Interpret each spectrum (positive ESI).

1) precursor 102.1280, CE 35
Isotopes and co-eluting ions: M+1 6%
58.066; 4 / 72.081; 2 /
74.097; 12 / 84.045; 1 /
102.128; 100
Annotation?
[M+H]+ of C6H15N, probably Triethylamine, CCN(CC)CC. Class: Organonitrogen compounds. Observed at 376 s.
Annotated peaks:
m/z 58.066 C3H8N+ loss of C3H8
m/z 72.081 C4H10N+ loss of C2H6
m/z 74.097 C4H12N+ loss of C2H4
m/z 102.128 precursor
Candidates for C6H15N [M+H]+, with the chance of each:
Triethylamine, CCN(CC)CC, p=77%
something else, p=23%

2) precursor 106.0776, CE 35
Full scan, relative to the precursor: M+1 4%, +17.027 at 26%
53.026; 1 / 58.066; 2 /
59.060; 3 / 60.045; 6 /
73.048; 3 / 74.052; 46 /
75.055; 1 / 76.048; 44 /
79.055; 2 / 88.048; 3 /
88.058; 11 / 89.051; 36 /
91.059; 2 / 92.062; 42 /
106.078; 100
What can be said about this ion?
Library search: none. No confident formula. Mass differences fit NH3 to 89.051, CH4O to 74.052. Observed at 378 s.

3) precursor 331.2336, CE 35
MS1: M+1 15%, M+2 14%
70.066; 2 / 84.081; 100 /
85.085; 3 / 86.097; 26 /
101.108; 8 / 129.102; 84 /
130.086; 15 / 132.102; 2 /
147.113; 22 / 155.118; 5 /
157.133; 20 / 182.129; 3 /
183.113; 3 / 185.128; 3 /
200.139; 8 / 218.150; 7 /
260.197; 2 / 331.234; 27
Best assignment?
[M+H]+ of C15H30N4O4; a weak lead is Lys-Ala-Leu, CC(C)CC(NC(=O)C(C)NC(=O)C(N)CCCCN)C(=O)O or something close to it. Class: Polypeptides. Observed at 380 s.
Annotated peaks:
m/z 84.081 C5H10N+
m/z 86.097 C5H12N+
m/z 101.108 C5H13N2+
m/z 129.102 C6H13N2O+
m/z 130.086 C6H12NO2+
m/z 147.113 C6H15N2O2+
m/z 155.118 C8H15N2O+
m/z 157.133 C8H17N2O+
m/z 200.139 C9H18N3O2+
m/z 218.150 C9H20N3O3+
m/z 331.234 precursor
Candidates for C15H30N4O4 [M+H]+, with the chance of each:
Lys-Ala-Ile, CCC(C)C(NC(=O)C(C)NC(=O)C(N)CCCCN)C(=O)O, p=30%
Lys-Ala-Leu, CC(C)CC(NC(=O)C(C)NC(=O)C(N)CCCCN)C(=O)O, p=12%
Lys-Ile-Ala, CCC(C)C(NC(=O)C(N)CCCCN)C(=O)NC(C)C(=O)O, p=5%
something else, p=53%

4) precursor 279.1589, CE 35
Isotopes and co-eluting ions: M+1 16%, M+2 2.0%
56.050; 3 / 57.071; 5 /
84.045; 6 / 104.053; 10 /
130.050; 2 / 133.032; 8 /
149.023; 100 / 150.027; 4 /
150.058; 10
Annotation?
Likely Dibutyl phthalate, CCCCOC(=O)c1ccccc1C(=O)OCCCC or a close isomer (C16H22O4, [M+H]+). Observed at 383 s.
Annotated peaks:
m/z 57.071 C4H9+
m/z 149.023 C8H5O3+
Candidates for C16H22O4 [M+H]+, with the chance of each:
Dibutyl phthalate, CCCCOC(=O)c1ccccc1C(=O)OCCCC, p=71%
Diisobutyl phthalate, CC(C)COC(=O)c1ccccc1C(=O)OCC(C)C, p=6%
something else, p=23%

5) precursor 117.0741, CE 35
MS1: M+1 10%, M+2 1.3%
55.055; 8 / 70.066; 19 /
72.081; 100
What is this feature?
[M+H]+ of C5H9NO2; best candidate, uncertain: Proline, O=C(O)C1CCCN1. The selected precursor is its M+1 isotope peak. Observed at 393 s.

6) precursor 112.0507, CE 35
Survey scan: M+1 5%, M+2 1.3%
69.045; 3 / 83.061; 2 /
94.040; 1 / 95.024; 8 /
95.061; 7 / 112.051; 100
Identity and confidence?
[M+H]+ of C4H5N3O; a weak lead is Cytosine, N=c1ccnc(O)[nH]1 or something close to it. Observed at 394 s.
Annotated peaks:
m/z 69.045 C3H5N2+ loss of HNCO
m/z 94.040 C4H4N3+ loss of H2O
m/z 95.024 C4H3N2O+ loss of NH3
m/z 112.051 precursor
Candidates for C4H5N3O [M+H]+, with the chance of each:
Cytosine, N=c1ccnc(O)[nH]1, p=39%
something else, p=61%

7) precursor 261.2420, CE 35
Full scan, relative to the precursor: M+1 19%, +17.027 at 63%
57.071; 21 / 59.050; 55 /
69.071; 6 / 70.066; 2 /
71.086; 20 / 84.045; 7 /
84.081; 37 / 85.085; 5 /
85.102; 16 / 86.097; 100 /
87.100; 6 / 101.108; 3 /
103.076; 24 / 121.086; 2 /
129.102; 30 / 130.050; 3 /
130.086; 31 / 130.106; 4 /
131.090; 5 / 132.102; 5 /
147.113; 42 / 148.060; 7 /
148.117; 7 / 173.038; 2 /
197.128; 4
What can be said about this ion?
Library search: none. No confident formula. Fragments with one fitting formula: 103.076 C5H11O2+, 85.102 C6H13+, 71.086 C5H11+. Observed at 398 s.

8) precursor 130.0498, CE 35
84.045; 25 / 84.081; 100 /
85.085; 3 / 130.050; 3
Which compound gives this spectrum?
Likely formula C5H7NO3 ([M+H]+, ion C5H8NO3+). Much of the strong signal is not assigned to this ion. The spectrum may be mixed. Observed at 398 s.

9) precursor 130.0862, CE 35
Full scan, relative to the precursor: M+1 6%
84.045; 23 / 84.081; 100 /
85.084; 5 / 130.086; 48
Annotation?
[M+H]+ of C6H11NO2; best candidate, uncertain: Pipecolic acid, O=C(O)C1CCCCN1. Class: Carboxylic acids and derivatives. Observed at 399 s.
Annotated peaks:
m/z 84.045 C4H6NO+ loss of C2H6O
m/z 84.081 C5H10N+ loss of CH2O2
m/z 130.086 precursor
Candidates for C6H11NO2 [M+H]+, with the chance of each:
Pipecolic acid, O=C(O)C1CCCCN1, p=70%
something else, p=30%

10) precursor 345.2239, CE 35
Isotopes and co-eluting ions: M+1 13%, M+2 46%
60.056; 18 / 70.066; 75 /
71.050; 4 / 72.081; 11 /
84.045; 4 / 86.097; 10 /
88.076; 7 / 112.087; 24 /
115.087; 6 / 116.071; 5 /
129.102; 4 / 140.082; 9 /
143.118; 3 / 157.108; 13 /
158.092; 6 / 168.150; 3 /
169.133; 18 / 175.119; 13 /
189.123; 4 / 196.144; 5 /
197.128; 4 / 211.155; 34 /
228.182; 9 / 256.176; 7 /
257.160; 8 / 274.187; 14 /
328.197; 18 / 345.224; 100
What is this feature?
[M+H]+ of C14H28N6O4; a weak lead is Arg-Val-Ala, CC(NC(=O)C(NC(=O)C(N)CCCN=C(N)N)C(C)C)C(=O)O or something close to it. Observed at 402 s.
Annotated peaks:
m/z 70.066 C4H8N+
m/z 71.050 C4H7O+
m/z 72.081 C4H10N+
m/z 84.045 C4H6NO+
m/z 86.097 C5H12N+
m/z 88.076 C4H10NO+
m/z 112.087 C5H10N3+
m/z 115.087 C5H11N2O+
m/z 116.071 C5H10NO2+
m/z 129.102 C6H13N2O+
m/z 140.082 C6H10N3O+
m/z 143.118 C7H15N2O+
m/z 157.108 C6H13N4O+
m/z 158.092 C6H12N3O2+
m/z 168.150 C9H18N3+
m/z 169.133 C9H17N2O+
m/z 175.119 C6H15N4O2+
m/z 189.123 C8H17N2O3+
m/z 196.144 C10H18N3O+
m/z 197.128 C10H17N2O2+
m/z 211.155 C10H19N4O+
m/z 228.182 C10H22N5O+
m/z 345.224 precursor
Candidates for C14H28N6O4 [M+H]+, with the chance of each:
Arg-Val-Ala, CC(NC(=O)C(NC(=O)C(N)CCCN=C(N)N)C(C)C)C(=O)O, p=35%
something else, p=65%

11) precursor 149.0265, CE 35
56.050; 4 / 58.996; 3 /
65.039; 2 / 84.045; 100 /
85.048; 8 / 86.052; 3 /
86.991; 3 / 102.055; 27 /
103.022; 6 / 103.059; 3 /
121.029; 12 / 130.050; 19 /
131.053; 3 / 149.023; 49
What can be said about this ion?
Composition C5H9O3S+; not identified further. Another ion of the same compound would help confirm this. Much of the strong signal is not assigned to this ion. The spectrum may be mixed. Observed at 408 s.

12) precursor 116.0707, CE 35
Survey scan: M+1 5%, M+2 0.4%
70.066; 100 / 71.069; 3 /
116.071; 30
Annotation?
Composition C5H10NO2+; not identified further. Possibly formed in the source. Observed at 410 s.
Annotated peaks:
m/z 70.066 C4H8N+ loss of CH2O2
m/z 116.071 precursor

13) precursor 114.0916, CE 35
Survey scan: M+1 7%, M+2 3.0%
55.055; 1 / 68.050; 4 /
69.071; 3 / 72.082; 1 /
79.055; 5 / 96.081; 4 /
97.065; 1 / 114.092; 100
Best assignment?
[M+H]+ of C6H11NO, probably Caprolactam, OC1=NCCCCC1. Observed at 411 s.
Annotated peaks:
m/z 55.055 C4H7+ loss of C2H5NO
m/z 68.050 C4H6N+ loss of C2H6O
m/z 69.071 C5H9+ loss of CH3NO
m/z 72.082 C4H10N+ loss of C2H2O
m/z 79.055 C6H7+ loss of H2O + NH3
m/z 96.081 C6H10N+ loss of H2O
m/z 97.065 C6H9O+ loss of NH3
m/z 114.092 precursor
Candidates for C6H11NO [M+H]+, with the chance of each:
Caprolactam, OC1=NCCCCC1, p=70%
something else, p=30%

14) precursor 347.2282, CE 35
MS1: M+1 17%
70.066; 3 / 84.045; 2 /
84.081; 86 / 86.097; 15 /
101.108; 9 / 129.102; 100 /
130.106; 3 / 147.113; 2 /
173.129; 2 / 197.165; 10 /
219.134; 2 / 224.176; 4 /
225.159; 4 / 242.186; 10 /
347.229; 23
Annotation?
[M+H]+ of C15H30N4O5; a weak lead is Lys-Leu-Ser, CC(C)CC(NC(=O)C(N)CCCCN)C(=O)NC(CO)C(=O)O or something close to it. Observed at 412 s.
Annotated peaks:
m/z 84.081 C5H10N+
m/z 86.097 C5H12N+
m/z 101.108 C5H13N2+
m/z 129.102 C6H13N2O+
m/z 197.165 C11H21N2O+
m/z 224.176 C12H22N3O+
m/z 347.229 precursor
Candidates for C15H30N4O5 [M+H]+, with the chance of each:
Lys-Leu-Ser, CC(C)CC(NC(=O)C(N)CCCCN)C(=O)NC(CO)C(=O)O, p=21%
Lys-Ile-Ser, CCC(C)C(NC(=O)C(N)CCCCN)C(=O)NC(CO)C(=O)O, p=5%
something else, p=74%

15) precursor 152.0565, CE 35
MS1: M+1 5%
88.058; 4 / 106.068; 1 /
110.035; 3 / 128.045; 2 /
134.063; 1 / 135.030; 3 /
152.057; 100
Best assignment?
Composition C5H6N5O+; not identified further. Observed at 413 s.

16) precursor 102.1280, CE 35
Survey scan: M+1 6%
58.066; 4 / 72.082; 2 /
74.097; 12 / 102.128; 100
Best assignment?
[M+H]+ of C6H15N, probably Triethylamine, CCN(CC)CC. Observed at 415 s.
Annotated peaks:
m/z 58.066 C3H8N+ loss of C3H8
m/z 72.082 C4H10N+ loss of C2H6
m/z 74.097 C4H12N+ loss of C2H4
m/z 102.128 precursor
Candidates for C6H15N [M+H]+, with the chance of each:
Triethylamine, CCN(CC)CC, p=77%
something else, p=23%

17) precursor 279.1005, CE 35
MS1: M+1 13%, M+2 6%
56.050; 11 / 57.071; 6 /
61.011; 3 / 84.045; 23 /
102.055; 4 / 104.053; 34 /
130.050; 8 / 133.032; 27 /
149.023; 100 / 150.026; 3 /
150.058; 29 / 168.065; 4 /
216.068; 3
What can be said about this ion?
[M+H]+ of C10H18N2O5S, probably gamma-Glutamylmethionine, CSCCC(NC(=O)CCC(N)C(=O)O)C(=O)O. Class: Carboxylic acids and derivatives. Observed at 419 s.
Annotated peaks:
m/z 56.050 C3H6N+
m/z 57.071 C4H9+
m/z 84.045 C4H6NO+
m/z 102.055 C4H8NO2+ (piece *CCC(N)C(=O)O)
m/z 104.053 C4H10NS+
m/z 130.050 C5H8NO3+ (piece *C(=O)CCC(N)C(=O)O)
m/z 133.032 C5H9O2S+ (piece *C(CCSC)C(=O)O)
m/z 149.023 C8H5O3+
m/z 150.058 C5H12NO2S+ (piece *NC(CCSC)C(=O)O)
Candidates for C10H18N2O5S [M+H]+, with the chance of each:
gamma-Glutamylmethionine, CSCCC(NC(=O)CCC(N)C(=O)O)C(=O)O, p=71%
something else, p=29%

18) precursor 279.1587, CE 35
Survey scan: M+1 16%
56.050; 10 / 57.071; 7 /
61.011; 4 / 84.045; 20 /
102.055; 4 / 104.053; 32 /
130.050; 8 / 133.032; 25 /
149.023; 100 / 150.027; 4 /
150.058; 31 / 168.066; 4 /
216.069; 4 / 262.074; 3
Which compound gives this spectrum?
Likely Dibutyl phthalate, CCCCOC(=O)c1ccccc1C(=O)OCCCC or a close isomer (C16H22O4, [M+H]+). Much of the strong signal is not assigned to this ion. Observed at 421 s.

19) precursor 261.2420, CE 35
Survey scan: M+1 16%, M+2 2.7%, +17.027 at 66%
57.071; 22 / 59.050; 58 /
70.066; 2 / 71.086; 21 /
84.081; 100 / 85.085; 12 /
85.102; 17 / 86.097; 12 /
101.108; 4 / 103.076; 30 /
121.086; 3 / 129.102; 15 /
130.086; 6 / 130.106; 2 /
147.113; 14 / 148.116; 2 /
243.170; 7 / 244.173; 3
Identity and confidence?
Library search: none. No confident formula. Fragments with one fitting formula: 103.076 C5H11O2+, 85.102 C6H13+. Observed at 422 s.

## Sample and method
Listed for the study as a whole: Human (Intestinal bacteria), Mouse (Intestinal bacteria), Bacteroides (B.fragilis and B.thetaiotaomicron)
MS platform: Thermo Q-Exactive HF
Preparation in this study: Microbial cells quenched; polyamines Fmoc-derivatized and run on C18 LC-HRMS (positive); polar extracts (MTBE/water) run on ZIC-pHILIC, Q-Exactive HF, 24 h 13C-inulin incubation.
Method: HILIC-HRMS
Material: microbial cells
Treatment: 13C-labelled inulin tracer
Time: 24 h
Sample metadata: sample source: Human feces
Data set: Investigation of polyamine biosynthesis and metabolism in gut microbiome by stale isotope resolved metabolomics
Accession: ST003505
